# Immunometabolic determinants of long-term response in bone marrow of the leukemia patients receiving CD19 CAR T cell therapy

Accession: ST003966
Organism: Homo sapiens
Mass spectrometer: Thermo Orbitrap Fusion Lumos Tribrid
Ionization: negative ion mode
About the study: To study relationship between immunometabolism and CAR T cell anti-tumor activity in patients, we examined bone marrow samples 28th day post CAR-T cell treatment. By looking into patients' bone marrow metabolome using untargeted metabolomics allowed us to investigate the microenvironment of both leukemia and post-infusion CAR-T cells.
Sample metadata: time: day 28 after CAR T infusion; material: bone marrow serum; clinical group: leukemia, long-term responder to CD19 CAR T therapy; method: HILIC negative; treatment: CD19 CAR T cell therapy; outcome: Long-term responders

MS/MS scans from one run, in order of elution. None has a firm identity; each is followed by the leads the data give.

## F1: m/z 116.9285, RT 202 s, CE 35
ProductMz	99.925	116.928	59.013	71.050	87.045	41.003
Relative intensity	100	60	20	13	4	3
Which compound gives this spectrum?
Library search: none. No formula scored well.

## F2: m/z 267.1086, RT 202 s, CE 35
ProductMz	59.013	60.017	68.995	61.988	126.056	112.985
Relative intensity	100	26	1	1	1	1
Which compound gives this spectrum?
Tentative composition C10H19O8-. (p = 0.80).
Peak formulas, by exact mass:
  m/z 59.013 C2H3O2-

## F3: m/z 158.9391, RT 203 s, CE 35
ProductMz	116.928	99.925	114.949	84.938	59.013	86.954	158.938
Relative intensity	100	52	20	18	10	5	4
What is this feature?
Likely inorganic or metal-containing ion. (p = 0.80)
